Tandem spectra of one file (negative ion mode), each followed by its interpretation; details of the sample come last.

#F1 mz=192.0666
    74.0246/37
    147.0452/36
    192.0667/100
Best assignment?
Tentatively N-Formyl-phenylalanine, O=CNC(Cc1ccccc1)C(=O)O (C10H11NO3, [M-H]-). Class: Carboxylic acids and derivatives.
Structure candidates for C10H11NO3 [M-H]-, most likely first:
- N-Formyl-phenylalanine, O=CNC(Cc1ccccc1)C(=O)O, p=69%
- Phenylacetylglycine, O=C(O)CNC(=O)Cc1ccccc1, p=3%
- not listed, p=28%
Fragment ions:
- 192.0667 precursor
- 147.0452 C9H7O2- (loss of CH3NO)
- 74.0246 C2H4NO2-

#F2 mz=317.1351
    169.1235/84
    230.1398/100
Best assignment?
Ion formula probably C13H21N2O7-. This scan alone may not settle the call.
Structure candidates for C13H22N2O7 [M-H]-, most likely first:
- COCC1(O)CC(C(=O)NOC2CCCCO2)N(C(=O)O)C1, p=11%
- CNC1C(OC)COC2CC(CC(N)C(=O)O)(C(=O)O)OC21, p=3%
- not listed, p=86%
Fragment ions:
- 230.1398 C11H20NO4- (loss of C2HNO3)
- 169.1235 C10H17O2-

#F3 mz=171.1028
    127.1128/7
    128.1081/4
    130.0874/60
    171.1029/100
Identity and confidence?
Ion formula probably C9H15O3-.

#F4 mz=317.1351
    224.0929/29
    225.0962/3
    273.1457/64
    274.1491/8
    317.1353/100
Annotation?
Ion C13H21N2O7-, likely [M-H]- of C13H22N2O7; structure open.
Structure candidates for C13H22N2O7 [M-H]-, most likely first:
- COCC1(O)CC(C(=O)NOC2CCCCO2)N(C(=O)O)C1, p=13%
- CNC1C(OC)COC2CC(CC(N)C(=O)O)(C(=O)O)OC21, p=3%
- not listed, p=84%
Fragment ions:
- 317.1353 precursor
- 273.1457 C12H21N2O5- (loss of CO2)
- 224.0929 C11H14NO4- (loss of C2H7NO3)

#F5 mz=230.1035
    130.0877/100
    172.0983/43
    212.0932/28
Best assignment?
Ion C10H16NO5-, likely [M-H]- of C10H17NO5; structure open. Class: Carboxylic acids and derivatives.
Fragment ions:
- 212.0932 C10H14NO4- (loss of H2O)
- 172.0983 C8H14NO3- (loss of C2H2O2)
- 130.0877 C6H12NO2-

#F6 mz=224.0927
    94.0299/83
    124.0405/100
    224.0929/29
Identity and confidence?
Ion C11H14NO4-, likely [M-H]- of C11H15NO4; structure open.
Fragment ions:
- 224.0929 precursor
- 124.0405 C6H6NO2-
- 94.0299 C5H4NO-

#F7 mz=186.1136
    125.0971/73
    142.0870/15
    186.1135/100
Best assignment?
Tentatively 9-amino-9-oxononanoic acid, NC(=O)CCCCCCCC(=O)O (C9H17NO3, [M-H]-). This scan alone may not settle the call.
Structure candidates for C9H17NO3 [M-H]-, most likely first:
- 9-amino-9-oxononanoic acid, NC(=O)CCCCCCCC(=O)O, p=56%
- 8-amino-2-methyl-8-oxooctanoic acid, CC(CCCCCC(N)=O)C(=O)O, p=4%
- not listed, p=40%
Fragment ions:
- 186.1135 precursor
- 142.0870 C7H12NO2- (loss of C2H4O)
- 125.0971 C8H13O- (loss of CH3NO2)

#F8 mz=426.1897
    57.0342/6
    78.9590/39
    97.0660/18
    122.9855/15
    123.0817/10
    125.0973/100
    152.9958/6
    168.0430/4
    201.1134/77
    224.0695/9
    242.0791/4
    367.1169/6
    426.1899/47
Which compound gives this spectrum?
Tentatively the lipid LPC 9:1;O2 (C17H34NO9P, [M-H]-).
Fragment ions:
- 426.1899 precursor
- 367.1169 C14H24O9P- (loss of C3H9N)
- 224.0695 C7H15NO5P-
- 201.1134 C10H17O4-
- 152.9958 C3H6O5P-
- 125.0973 C8H13O-
- 123.0817 C8H11O-
- 122.9855 C2H4O4P-
- 97.0660 C6H9O-
- 78.9590 O3P-
- 57.0342 C3H5O-

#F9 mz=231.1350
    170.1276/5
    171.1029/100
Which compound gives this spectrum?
Ion formula C10H19N2O4-; adduct and structure open. This scan alone may not settle the call.
Fragment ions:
- 171.1029 C9H15O3- (loss of CH4N2O)

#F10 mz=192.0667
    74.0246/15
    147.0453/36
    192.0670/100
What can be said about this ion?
Tentatively N-Formyl-phenylalanine, O=CNC(Cc1ccccc1)C(=O)O (C10H11NO3, [M-H]-). Class: Carboxylic acids and derivatives.
Structure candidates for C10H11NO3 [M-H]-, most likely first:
- N-Formyl-phenylalanine, O=CNC(Cc1ccccc1)C(=O)O, p=69%
- Phenylacetylglycine, O=C(O)CNC(=O)Cc1ccccc1, p=3%
- not listed, p=28%
Fragment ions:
- 192.0670 precursor
- 147.0453 C9H7O2- (loss of CH3NO)
- 74.0246 C2H4NO2-

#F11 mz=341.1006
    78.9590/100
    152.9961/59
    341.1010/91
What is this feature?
Tentatively the lipid LPA 9:1;O2 (C12H23O9P, [M-H]-).
Fragment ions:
- 341.1010 precursor
- 152.9961 C3H6O5P-
- 78.9590 O3P-

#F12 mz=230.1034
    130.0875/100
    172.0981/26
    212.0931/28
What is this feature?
Ion C10H16NO5-, likely [M-H]- of C10H17NO5; structure open. Class: Carboxylic acids and derivatives.
Fragment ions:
- 212.0931 C10H14NO4- (loss of H2O)
- 172.0981 C8H14NO3- (loss of C2H2O2)
- 130.0875 C6H12NO2-

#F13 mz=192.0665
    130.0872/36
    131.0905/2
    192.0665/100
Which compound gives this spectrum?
Ion formula C10H10NO3-; adduct and structure open. This scan alone may not settle the call.

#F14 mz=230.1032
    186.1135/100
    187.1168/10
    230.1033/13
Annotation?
Ion C10H16NO5-, likely [M-H]- of C10H17NO5; structure open.
Fragment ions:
- 230.1033 precursor
- 186.1135 C9H16NO3- (loss of CO2)

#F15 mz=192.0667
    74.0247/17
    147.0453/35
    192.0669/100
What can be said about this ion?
Tentatively N-Formyl-phenylalanine, O=CNC(Cc1ccccc1)C(=O)O (C10H11NO3, [M-H]-). Class: Carboxylic acids and derivatives.
Structure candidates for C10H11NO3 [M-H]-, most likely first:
- N-Formyl-phenylalanine, O=CNC(Cc1ccccc1)C(=O)O, p=69%
- Phenylacetylglycine, O=C(O)CNC(=O)Cc1ccccc1, p=3%
- not listed, p=28%
Fragment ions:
- 192.0669 precursor
- 147.0453 C9H7O2- (loss of CH3NO)
- 74.0247 C2H4NO2-

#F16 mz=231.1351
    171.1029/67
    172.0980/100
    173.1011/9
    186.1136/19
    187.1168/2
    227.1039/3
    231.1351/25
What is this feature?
Ion C10H19N2O4-, likely [M-H]- of C10H20N2O4; structure open.
Fragment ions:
- 231.1351 precursor
- 186.1136 C9H16NO3- (loss of CH3NO)
- 172.0980 C8H14NO3- (loss of C2H5NO)
- 171.1029 C9H15O3- (loss of CH4N2O)
